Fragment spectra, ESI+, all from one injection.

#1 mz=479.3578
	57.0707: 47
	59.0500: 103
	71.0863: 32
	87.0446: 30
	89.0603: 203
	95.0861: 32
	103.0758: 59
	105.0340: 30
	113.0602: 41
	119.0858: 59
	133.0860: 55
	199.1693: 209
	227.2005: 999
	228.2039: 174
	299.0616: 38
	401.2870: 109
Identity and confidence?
Small ions: 119.0858 C9H11+, 103.0758 C5H11O2+, 89.0603 C4H9O2+, 59.0500 C3H7O+. No confident formula. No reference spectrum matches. RT 1494 s.

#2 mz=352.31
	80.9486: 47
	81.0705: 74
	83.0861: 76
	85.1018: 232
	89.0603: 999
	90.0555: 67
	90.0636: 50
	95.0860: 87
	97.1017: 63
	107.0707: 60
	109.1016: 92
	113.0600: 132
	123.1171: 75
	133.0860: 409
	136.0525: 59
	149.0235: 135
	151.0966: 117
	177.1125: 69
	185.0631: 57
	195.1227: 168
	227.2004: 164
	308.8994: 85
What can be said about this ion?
Small ions: 123.1171 C9H15+, 113.0600 C6H9O2+, 109.1016 C8H13+, 107.0707 C4H11O3+, 97.1017 C7H13+, 95.0860 C7H11+, 90.0555 C3H8NO2+, 89.0603 C4H9O2+, 85.1018 C6H13+, 83.0861 C6H11+, 81.0705 C6H9+. No confident formula. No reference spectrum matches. RT 1489 s.

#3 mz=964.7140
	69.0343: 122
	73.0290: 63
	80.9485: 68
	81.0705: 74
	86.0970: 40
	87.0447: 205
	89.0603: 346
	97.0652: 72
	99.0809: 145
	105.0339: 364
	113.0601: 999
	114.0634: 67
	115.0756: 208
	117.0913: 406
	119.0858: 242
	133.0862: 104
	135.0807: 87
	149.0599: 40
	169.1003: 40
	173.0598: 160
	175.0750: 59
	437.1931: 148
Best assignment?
Small ions: 135.0807 C9H11O+, 119.0858 C9H11+, 117.0913 C6H13O2+, 115.0756 C6H11O2+, 113.0601 C6H9O2+, 99.0809 C6H11O+, 97.0652 C6H9O+, 89.0603 C4H9O2+, 87.0447 C4H7O2+, 81.0705 C6H9+, 73.0290 C3H5O2+, 69.0343 C4H5O+. No confident formula. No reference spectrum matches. RT 1489 s.

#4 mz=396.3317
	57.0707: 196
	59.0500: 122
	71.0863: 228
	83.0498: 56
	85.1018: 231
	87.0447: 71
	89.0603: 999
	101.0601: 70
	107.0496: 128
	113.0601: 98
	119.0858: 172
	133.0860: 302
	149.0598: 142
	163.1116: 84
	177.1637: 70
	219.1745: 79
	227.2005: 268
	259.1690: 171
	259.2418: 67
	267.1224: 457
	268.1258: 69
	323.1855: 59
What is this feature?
Small ions: 119.0858 C9H11+, 113.0601 C6H9O2+, 107.0496 C7H7O+, 101.0601 C5H9O2+, 89.0603 C4H9O2+, 87.0447 C4H7O2+, 85.1018 C6H13+, 83.0498 C5H7O+, 71.0863 C5H11+, 59.0500 C3H7O+, 57.0707 C4H9+. No confident formula. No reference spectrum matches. RT 1490 s.

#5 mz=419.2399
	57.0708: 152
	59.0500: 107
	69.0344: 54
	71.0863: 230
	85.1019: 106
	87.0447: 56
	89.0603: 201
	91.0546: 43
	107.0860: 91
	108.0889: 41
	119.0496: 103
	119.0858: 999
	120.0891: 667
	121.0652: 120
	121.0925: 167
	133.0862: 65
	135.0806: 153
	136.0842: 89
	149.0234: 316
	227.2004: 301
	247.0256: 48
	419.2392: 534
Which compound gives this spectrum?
Small ions: 135.0806 C9H11O+, 121.0652 C8H9O+, 119.0858 C9H11+, 107.0860 C8H11+, 89.0603 C4H9O2+, 87.0447 C4H7O2+, 85.1019 C6H13+, 71.0863 C5H11+, 69.0344 C4H5O+, 59.0500 C3H7O+. No confident formula. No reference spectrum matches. RT 1492 s.

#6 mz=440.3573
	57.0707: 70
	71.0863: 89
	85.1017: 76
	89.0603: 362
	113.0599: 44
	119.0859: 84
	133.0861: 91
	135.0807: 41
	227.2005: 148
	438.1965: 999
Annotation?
Small ions: 119.0859 C9H11+, 89.0603 C4H9O2+, 85.1017 C6H13+, 71.0863 C5H11+, 57.0707 C4H9+. No confident formula. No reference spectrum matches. RT 1489 s.

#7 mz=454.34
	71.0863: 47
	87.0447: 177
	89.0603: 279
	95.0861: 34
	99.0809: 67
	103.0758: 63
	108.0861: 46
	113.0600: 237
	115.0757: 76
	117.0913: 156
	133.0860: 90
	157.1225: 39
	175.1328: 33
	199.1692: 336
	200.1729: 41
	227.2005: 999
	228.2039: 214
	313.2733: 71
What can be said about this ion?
Small ions: 117.0913 C6H13O2+, 115.0757 C6H11O2+, 113.0600 C6H9O2+, 103.0758 C5H11O2+, 99.0809 C6H11O+, 89.0603 C4H9O2+, 87.0447 C4H7O2+. No confident formula. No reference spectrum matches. RT 1491 s.

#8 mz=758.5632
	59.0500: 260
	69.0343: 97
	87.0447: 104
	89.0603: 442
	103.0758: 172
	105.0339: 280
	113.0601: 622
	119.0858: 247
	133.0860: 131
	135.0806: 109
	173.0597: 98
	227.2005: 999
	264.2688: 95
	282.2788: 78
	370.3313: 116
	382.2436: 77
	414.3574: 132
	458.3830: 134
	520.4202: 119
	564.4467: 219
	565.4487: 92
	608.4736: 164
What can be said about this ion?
Small ions: 119.0858 C9H11+, 113.0601 C6H9O2+, 103.0758 C5H11O2+, 89.0603 C4H9O2+, 87.0447 C4H7O2+, 69.0343 C4H5O+, 59.0500 C3H7O+. No confident formula. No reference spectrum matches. RT 1494 s.

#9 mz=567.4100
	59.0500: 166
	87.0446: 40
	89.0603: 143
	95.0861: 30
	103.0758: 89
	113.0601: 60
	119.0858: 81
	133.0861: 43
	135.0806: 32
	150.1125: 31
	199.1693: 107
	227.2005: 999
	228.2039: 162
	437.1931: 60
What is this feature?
Small ions: 119.0858 C9H11+, 113.0601 C6H9O2+, 103.0758 C5H11O2+, 89.0603 C4H9O2+, 59.0500 C3H7O+. No confident formula. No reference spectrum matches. RT 1491 s.

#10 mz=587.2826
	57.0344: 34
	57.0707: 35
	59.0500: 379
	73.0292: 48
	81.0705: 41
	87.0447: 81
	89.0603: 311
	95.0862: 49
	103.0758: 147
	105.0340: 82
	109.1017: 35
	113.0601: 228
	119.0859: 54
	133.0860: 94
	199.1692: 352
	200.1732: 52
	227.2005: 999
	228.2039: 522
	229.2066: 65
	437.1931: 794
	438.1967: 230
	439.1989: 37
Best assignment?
Small ions: 119.0859 C9H11+, 113.0601 C6H9O2+, 103.0758 C5H11O2+, 89.0603 C4H9O2+, 87.0447 C4H7O2+, 59.0500 C3H7O+. No confident formula. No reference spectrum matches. RT 1490 s.

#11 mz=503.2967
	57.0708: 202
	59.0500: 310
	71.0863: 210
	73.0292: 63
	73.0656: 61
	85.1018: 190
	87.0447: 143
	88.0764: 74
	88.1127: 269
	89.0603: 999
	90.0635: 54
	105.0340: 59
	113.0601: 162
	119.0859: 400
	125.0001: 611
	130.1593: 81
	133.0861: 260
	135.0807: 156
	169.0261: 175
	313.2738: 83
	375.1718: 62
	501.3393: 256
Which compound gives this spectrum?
Small ions: 135.0807 C9H11O+, 130.1593 C8H20N+, 119.0859 C9H11+, 113.0601 C6H9O2+, 89.0603 C4H9O2+, 88.1127 C5H14N+, 88.0764 C4H10NO+, 87.0447 C4H7O2+, 85.1018 C6H13+, 73.0656 C4H9O+, 73.0292 C3H5O2+, 71.0863 C5H11+, 59.0500 C3H7O+. No confident formula. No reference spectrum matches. RT 1491 s.

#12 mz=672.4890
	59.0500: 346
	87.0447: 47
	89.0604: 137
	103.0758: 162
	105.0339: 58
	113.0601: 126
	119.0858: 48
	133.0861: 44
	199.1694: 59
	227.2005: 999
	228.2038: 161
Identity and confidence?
Small ions: 113.0601 C6H9O2+, 103.0758 C5H11O2+, 89.0604 C4H9O2+, 59.0500 C3H7O+. No confident formula. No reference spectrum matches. RT 1490 s.

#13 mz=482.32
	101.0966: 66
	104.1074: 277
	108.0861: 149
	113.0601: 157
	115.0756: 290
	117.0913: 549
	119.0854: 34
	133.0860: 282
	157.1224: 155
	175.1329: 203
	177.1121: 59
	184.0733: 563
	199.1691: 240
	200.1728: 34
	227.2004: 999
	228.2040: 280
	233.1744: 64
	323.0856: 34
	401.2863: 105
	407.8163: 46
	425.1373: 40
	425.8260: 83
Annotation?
Small ions: 117.0913 C6H13O2+, 115.0756 C6H11O2+, 113.0601 C6H9O2+, 104.1074 C5H14NO+, 101.0966 C6H13O+. No confident formula. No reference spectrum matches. RT 1489 s.

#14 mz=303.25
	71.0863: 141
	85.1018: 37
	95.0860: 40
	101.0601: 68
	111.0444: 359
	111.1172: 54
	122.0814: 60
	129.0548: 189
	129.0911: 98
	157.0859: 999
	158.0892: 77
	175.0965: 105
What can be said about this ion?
Small ions: 101.0601 C5H9O2+, 71.0863 C5H11+. No confident formula. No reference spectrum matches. RT 1492 s.

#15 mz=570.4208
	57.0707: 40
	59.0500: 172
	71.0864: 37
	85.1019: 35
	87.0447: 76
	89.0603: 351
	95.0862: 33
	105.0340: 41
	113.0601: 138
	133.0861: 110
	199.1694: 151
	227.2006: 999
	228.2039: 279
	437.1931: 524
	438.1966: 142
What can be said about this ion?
Small ions: 113.0601 C6H9O2+, 89.0603 C4H9O2+, 87.0447 C4H7O2+, 59.0500 C3H7O+. No confident formula. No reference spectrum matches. RT 1491 s.

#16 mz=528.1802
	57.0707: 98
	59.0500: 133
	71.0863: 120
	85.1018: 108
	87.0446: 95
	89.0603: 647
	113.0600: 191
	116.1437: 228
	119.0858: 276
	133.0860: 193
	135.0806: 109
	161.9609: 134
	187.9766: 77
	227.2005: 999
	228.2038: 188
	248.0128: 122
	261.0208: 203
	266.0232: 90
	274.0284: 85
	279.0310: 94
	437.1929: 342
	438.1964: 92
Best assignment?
Small ions: 135.0806 C9H11O+, 119.0858 C9H11+, 116.1437 C7H18N+, 113.0600 C6H9O2+, 89.0603 C4H9O2+, 87.0446 C4H7O2+, 85.1018 C6H13+, 71.0863 C5H11+, 59.0500 C3H7O+. No confident formula. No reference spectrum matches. RT 1490 s.

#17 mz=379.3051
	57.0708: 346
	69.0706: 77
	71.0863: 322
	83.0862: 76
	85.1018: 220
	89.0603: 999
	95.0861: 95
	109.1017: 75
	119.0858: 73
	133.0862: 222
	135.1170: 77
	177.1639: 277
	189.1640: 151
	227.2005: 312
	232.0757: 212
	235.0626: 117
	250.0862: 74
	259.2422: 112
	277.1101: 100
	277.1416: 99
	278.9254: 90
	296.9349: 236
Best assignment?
Small ions: 135.1170 C10H15+, 119.0858 C9H11+, 109.1017 C8H13+, 95.0861 C7H11+, 89.0603 C4H9O2+, 85.1018 C6H13+, 83.0862 C6H11+, 71.0863 C5H11+, 69.0706 C5H9+. No confident formula. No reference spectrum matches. RT 1492 s.

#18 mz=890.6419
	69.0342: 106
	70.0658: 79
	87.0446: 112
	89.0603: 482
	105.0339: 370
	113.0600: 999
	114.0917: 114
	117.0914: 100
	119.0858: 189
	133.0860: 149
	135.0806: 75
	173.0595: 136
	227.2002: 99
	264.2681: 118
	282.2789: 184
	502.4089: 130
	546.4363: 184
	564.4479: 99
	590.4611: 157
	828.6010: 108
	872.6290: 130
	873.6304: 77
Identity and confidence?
Small ions: 119.0858 C9H11+, 117.0914 C6H13O2+, 114.0917 C6H12NO+, 113.0600 C6H9O2+, 89.0603 C4H9O2+, 87.0446 C4H7O2+, 70.0658 C4H8N+, 69.0342 C4H5O+. No confident formula. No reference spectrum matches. RT 1493 s.

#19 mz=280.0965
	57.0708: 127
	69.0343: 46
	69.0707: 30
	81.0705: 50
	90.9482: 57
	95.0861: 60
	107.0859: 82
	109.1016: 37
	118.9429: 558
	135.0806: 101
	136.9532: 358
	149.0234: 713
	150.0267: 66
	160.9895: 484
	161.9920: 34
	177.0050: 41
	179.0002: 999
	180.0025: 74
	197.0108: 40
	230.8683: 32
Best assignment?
Small ions: 107.0859 C8H11+, 95.0861 C7H11+, 81.0705 C6H9+. No confident formula. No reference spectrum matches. RT 1490 s.

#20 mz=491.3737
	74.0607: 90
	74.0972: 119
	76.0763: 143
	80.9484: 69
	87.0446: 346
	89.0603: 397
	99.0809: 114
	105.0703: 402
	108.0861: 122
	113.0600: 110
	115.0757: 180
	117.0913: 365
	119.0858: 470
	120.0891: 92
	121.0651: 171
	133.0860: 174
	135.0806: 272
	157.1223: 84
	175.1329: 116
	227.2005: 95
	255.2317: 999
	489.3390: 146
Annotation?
Small ions: 121.0651 C8H9O+, 119.0858 C9H11+, 117.0913 C6H13O2+, 115.0757 C6H11O2+, 113.0600 C6H9O2+, 105.0703 C8H9+, 99.0809 C6H11O+, 89.0603 C4H9O2+, 87.0446 C4H7O2+, 76.0763 C3H10NO+, 74.0972 C4H12N+, 74.0607 C3H8NO+. No confident formula. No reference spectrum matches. RT 1489 s.

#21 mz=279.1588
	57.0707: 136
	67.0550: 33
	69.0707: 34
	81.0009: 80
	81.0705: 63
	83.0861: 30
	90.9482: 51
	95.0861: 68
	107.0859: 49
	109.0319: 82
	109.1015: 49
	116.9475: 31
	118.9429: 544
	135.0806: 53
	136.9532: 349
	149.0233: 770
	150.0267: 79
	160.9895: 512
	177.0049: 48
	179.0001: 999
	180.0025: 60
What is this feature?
Small ions: 95.0861 C7H11+, 81.0705 C6H9+, 57.0707 C4H9+. No confident formula. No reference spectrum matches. RT 1494 s.

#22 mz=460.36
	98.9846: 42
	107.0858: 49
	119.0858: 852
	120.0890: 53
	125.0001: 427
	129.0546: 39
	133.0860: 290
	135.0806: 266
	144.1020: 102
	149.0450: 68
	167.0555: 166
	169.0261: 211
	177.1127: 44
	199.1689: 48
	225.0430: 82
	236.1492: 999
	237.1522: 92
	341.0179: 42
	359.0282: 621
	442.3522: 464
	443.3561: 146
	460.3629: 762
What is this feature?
Small ions: 149.0450 C5H9O5+, 119.0858 C9H11+. No confident formula. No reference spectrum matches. RT 1490 s.

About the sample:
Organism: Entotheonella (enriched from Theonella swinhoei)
Acquired on: Q Exactive
Data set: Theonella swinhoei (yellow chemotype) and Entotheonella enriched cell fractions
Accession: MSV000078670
